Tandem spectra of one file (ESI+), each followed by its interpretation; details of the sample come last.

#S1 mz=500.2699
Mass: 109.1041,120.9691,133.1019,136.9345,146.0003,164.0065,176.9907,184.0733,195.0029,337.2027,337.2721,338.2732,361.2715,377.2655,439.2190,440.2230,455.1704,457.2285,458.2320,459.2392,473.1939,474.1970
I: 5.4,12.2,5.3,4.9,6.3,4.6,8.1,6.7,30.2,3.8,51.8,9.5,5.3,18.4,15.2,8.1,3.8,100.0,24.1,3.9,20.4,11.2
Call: Composition C23H44NNaO7P+; not identified further. Observed at 6.3 min.

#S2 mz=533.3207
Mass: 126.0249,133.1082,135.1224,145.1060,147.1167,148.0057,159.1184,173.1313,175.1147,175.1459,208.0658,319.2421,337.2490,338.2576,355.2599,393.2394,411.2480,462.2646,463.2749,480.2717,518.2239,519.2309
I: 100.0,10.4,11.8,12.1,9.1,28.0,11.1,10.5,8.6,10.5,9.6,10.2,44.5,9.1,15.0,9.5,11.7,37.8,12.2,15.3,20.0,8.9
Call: [M+NH4]+ of C26H45NO7S; probably taurohyocholic acid, CC(CCC(=O)NCCS(=O)(=O)O)C1CCC2C3C(O)C(O)C4CC(O)CCC4(C)C3CCC12C or a near isomer. Observed at 4.4 min.
Possible structures for C26H45NO7S [M+NH4]+ (probability): taurohyocholic acid, CC(CCC(=O)NCCS(=O)(=O)O)C1CCC2C3C(O)C(O)C4CC(O)CCC4(C)C3CCC12C, p=17%; CC(CCC(=O)NCCS(=O)(=O)O)C1CCC2C3(O)CCC4CC(O)CCC4(C)C3CC(O)C12C, p=6%; something else, p=77%
Peak formulas, by exact mass: 463.2749: C23H43O7S+ (C3H6N2 lost); 411.2480: C21H35N2O6+; 393.2394: C18H37N2O5S+; 355.2599: C19H35N2O4+; 337.2490: C19H33N2O3+; 175.1147: C9H19OS+; 148.0057: C4H6NO3S+; 147.1167: C11H15+; 145.1060: C8H17S+; 126.0249: C5H6N2S+•

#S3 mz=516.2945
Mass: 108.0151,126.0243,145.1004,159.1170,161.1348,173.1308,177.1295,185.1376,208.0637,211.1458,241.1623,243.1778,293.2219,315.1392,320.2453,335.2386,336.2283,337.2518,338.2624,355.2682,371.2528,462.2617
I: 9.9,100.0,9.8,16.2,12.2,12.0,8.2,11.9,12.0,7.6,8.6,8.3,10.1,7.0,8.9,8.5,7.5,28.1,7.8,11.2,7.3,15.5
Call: Composition C26H46NO7S+; not identified further. Observed at 4.5 min.

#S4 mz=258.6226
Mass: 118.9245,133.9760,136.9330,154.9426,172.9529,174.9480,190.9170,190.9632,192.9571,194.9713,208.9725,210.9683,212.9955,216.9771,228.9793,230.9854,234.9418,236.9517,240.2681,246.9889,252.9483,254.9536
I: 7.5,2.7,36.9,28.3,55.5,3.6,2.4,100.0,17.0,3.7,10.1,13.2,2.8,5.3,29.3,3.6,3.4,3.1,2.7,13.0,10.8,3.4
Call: Reads as inorganic or metal-containing ion. Observed at 6.3 min.

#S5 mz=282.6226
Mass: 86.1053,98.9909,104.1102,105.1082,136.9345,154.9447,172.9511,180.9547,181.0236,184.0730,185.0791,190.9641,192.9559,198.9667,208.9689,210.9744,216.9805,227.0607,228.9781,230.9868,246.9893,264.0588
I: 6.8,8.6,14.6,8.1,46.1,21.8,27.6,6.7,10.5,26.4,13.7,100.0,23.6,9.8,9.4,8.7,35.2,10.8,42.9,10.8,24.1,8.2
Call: Reads as inorganic or metal-containing ion. This scan alone may not settle the call. Observed at 6.4 min.

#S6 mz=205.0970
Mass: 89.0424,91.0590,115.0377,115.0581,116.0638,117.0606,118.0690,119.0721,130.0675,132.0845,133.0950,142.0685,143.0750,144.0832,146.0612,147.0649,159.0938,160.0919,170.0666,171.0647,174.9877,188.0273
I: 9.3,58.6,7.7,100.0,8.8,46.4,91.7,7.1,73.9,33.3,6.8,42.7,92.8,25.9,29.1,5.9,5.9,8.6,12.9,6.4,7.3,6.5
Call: Composition C11H13N2O2+; not identified further. This scan alone may not settle the call. Much of the strong signal is not assigned to this ion. Observed at 2.3 min.

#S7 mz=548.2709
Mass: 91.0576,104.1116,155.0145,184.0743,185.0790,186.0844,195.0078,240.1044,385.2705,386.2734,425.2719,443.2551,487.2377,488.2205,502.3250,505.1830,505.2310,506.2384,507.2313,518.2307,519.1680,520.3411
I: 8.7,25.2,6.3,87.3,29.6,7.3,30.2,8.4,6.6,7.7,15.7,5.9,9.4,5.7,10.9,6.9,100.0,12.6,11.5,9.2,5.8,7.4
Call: Tentatively the lipid LPE 22:6 (C27H44NO7P, [M+Na]+). This scan alone may not settle the call. Observed at 6.4 min.
Peak formulas, by exact mass: 518.2307: C25H38NNaO7P+ (C2H6 lost); 506.2384: C25H40NaO7P+•; 505.2310: C25H39NaO7P+ (C2H5N lost); 488.2205: C24H36NNaO6P+ (C3H8O lost); 425.2719: C23H40NO4P+•

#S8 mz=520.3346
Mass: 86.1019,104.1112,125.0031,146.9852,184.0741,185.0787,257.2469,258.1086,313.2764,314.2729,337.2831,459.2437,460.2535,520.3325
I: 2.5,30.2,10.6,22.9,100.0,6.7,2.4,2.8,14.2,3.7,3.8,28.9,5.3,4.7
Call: Tentatively the lipid LPC 18:2 (C26H50NO7P, [M+H]+). Observed at 6.5 min.
Peak formulas, by exact mass: 313.2764: C19H37O3+; 184.0741: C5H15NO4P+; 146.9852: C4H4O4P+

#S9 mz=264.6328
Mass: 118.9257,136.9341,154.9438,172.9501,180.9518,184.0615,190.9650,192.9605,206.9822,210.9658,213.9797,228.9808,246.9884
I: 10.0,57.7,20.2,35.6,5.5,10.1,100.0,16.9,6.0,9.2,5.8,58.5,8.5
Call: Reads as inorganic or metal-containing ion. Observed at 6.5 min.

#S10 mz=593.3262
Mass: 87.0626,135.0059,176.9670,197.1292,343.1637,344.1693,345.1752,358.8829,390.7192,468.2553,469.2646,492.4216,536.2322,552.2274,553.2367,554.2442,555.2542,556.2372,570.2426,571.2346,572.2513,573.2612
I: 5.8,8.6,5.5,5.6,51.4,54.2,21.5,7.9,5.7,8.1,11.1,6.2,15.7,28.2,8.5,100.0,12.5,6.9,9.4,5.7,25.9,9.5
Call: C33H45N4O6+; most likely C33H44N4O6 as [M+H]+. No structure assigned. Much of the strong signal is not assigned to this ion. Observed at 4.5 min.

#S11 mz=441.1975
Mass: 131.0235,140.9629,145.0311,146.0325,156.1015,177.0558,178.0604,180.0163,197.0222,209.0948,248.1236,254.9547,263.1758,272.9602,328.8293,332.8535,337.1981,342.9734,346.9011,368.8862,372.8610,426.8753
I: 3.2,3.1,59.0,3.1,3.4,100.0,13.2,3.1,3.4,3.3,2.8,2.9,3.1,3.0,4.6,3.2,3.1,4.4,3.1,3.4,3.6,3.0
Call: Likely Diferuloyl putrescine, COc1cc(C=CC(=O)NCCCCNC(=O)C=Cc2ccc(O)c(OC)c2)ccc1O (C24H28N2O6, [M+H]+). This scan alone may not settle the call. Observed at 4.2 min.
Possible structures for C24H28N2O6 [M+H]+ (probability): Diferuloyl putrescine, COc1cc(C=CC(=O)NCCCCNC(=O)C=Cc2ccc(O)c(OC)c2)ccc1O, p=78%; something else, p=22%
Peak formulas, by exact mass: 177.0558: C10H9O3+ feruloyl acylium

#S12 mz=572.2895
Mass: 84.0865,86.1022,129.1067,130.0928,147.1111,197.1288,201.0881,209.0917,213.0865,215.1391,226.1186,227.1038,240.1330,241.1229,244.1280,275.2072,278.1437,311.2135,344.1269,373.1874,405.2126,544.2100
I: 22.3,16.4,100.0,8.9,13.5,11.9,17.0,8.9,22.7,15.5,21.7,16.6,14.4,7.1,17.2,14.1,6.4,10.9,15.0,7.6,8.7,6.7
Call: Best ion formula, uncertain: C25H42N5O10+. This scan alone may not settle the call. Observed at 3.4 min.
Peak formulas, by exact mass: 373.1874: C18H29O8+; 311.2135: C20H27N2O+; 275.2072: C12H27N4O3+; 244.1280: C10H18N3O4+; 241.1229: C16H17O2+; 240.1330: C11H18N3O3+; 227.1038: C10H15N2O4+; 226.1186: C10H16N3O3+; 215.1391: C10H19N2O3+; 213.0865: C9H13N2O4+; 209.0917: C10H13N2O3+; 201.0881: C8H13N2O4+; 197.1288: C10H17N2O2+

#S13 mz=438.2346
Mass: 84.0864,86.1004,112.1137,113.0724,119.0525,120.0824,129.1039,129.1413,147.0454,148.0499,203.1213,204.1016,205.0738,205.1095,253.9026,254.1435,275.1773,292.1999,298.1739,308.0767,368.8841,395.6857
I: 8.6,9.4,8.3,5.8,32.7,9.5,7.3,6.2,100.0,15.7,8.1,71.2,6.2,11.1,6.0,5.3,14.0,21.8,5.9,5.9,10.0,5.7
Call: Likely Dicoumaroyl Spermidine, O=C(C=Cc1ccc(O)cc1)NCCCCNCCCNC(=O)C=Cc1ccc(O)cc1 (C25H31N3O4, [M+H]+). Observed at 3.6 min.
Possible structures for C25H31N3O4 [M+H]+ (probability): Dicoumaroyl Spermidine, O=C(C=Cc1ccc(O)cc1)NCCCCNCCCNC(=O)C=Cc1ccc(O)cc1, p=81%; something else, p=19%
Peak formulas, by exact mass: 275.1773: C16H23N2O2+; 205.1095: C12H15NO2+•; 204.1016: C12H14NO2+ from *CCCNC(=O)C=Cc1ccc(O)cc1; 147.0454: C9H7O2+ coumaroyl acylium

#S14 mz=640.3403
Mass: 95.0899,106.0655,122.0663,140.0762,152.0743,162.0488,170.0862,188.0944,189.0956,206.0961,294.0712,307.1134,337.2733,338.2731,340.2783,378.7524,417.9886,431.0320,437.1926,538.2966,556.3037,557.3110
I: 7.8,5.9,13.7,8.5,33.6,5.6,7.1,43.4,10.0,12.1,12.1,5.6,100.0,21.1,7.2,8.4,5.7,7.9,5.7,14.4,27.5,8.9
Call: [M+H]+ of C29H54NO12P; a weak lead is CCCCCC=CCC=CCCCCCCCC(=O)OCC(O)COP(=O)(O)OCCNCC1(O)OCC(O)C(O)C1O or something close to it. Observed at 6.2 min.
Possible structures for C29H54NO12P [M+H]+ (probability): CCCCCC=CCC=CCCCCCCCC(=O)OCC(O)COP(=O)(O)OCCNCC1(O)OCC(O)C(O)C1O, p=44%; CCCCCC=CCC=CCCCCCCCC(=O)OC(CO)COP(=O)(O)OCCNCC1(O)OCC(O)C(O)C1O, p=27%; Hexosyl LPE 18:2, CCCCCC=CCC=CCCCCCCCC(=O)OC(CO)COP(=O)(O)OCCNC1OC(CO)C(O)C(O)C1O, p=6%; something else, p=23%
Peak formulas, by exact mass: 557.3110: C25H50O11P+ (C4H5NO lost); 556.3037: C28H47NO8P+ (CH8O4 lost); 437.1926: C19H34O9P+; 337.2733: C21H37O3+; 206.0961: C15H12N+; 106.0655: C7H8N+

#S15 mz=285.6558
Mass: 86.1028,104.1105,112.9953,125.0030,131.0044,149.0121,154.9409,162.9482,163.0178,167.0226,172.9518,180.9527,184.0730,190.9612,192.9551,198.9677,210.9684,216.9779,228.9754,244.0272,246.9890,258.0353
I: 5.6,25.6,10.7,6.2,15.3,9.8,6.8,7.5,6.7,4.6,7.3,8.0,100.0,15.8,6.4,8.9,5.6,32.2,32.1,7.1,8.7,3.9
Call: Reads as inorganic or metal-containing ion. This scan alone may not settle the call. Observed at 6.6 min.

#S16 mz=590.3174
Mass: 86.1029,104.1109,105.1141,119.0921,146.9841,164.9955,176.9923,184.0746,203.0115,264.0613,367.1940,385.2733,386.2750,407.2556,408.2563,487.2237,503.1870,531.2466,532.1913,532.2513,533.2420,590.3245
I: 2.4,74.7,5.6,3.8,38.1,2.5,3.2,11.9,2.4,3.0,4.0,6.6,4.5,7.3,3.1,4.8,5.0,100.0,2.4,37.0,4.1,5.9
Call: Tentatively the lipid LPC 22:6 (C30H50NO7P, [M+Na]+). Observed at 6.4 min.
Peak formulas, by exact mass: 590.3245: precursor; 531.2466: C27H41NaO7P+ (C3H9N lost); 487.2237: C25H37NaO6P+; 146.9841: C4H4O4P+

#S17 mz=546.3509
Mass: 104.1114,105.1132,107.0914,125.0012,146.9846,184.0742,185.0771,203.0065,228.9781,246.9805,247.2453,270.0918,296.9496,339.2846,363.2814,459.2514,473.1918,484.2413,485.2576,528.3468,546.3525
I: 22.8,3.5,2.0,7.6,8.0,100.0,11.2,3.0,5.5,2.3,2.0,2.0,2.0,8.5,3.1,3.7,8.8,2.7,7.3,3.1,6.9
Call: Tentatively the lipid LPC 20:3 (C28H52NO7P, [M+H]+). Observed at 6.6 min.
Peak formulas, by exact mass: 546.3525: precursor; 184.0742: C5H15NO4P+; 146.9846: C4H4O4P+; 125.0012: C2H6O4P+

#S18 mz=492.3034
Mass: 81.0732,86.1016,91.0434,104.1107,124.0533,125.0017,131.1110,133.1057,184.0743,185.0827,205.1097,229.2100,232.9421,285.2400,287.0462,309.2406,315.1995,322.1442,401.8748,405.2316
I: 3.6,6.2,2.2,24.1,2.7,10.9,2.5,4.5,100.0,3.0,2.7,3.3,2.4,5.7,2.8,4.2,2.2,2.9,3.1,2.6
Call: C24H47NO7P+; most likely C24H46NO7P as [M+H]+. No structure assigned. This scan alone may not settle the call. Observed at 5.9 min.
Peak formulas, by exact mass: 309.2406: C19H33O3+; 184.0743: C5H15NO4P+

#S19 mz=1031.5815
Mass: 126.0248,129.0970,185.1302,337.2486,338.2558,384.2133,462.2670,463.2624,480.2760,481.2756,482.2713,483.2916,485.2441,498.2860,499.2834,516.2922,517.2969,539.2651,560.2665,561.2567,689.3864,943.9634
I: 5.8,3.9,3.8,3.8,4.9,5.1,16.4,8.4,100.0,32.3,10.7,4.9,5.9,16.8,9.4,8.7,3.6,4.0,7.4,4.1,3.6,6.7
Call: Composition C52H91N2O14S2+; not identified further. This scan alone may not settle the call. Observed at 4.3 min.
Possible structures for C26H45NO7S [2M+H]+ (probability): Taurocholic acid, CC(CCC(=O)NCCS(=O)(=O)O)C1CCC2C3C(O)CC4CC(O)CCC4(C)C3CC(O)C12C, p=14%; taurohyocholic acid, CC(CCC(=O)NCCS(=O)(=O)O)C1CCC2C3C(O)C(O)C4CC(O)CCC4(C)C3CCC12C, p=3%; something else, p=83%
Peak formulas, by exact mass: 338.2558: C16H36NO6+

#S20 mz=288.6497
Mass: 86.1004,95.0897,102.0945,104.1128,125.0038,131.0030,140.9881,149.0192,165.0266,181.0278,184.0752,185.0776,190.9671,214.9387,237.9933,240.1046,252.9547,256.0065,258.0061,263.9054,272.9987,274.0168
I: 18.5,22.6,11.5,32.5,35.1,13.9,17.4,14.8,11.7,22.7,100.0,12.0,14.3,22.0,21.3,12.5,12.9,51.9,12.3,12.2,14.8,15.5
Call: Formula: undetermined. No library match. Observed at 6.4 min.

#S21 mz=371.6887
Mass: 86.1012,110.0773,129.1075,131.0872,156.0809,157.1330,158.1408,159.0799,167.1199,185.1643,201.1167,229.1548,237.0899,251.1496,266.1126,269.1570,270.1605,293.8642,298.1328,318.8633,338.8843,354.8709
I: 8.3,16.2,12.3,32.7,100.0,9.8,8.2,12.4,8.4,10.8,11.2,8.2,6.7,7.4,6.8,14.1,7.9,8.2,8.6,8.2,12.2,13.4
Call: Formula: undetermined. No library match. Observed at 3.1 min.

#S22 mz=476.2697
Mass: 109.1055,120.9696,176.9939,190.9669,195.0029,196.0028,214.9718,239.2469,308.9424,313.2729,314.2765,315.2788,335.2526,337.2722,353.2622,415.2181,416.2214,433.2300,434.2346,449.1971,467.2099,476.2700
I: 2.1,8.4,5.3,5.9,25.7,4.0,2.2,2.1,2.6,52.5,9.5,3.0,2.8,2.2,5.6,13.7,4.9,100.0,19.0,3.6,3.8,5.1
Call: Tentatively the lipid LPE 16:0 (C21H44NO7P, [M+Na]+). Observed at 6.5 min.
Peak formulas, by exact mass: 476.2700: precursor; 433.2300: C19H39NaO7P+ (C2H5N lost); 313.2729: C19H37O3+; 195.0029: C3H9NaO6P+; 120.9696: C2H2O4P+

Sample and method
Species: Mus musculus
Acquired on: maXis 4G
Material: esophagus
Treatment: PLT bile acid gavage
Extract: methanol-water (7:3)
Data set: Bile acids gavage experiment
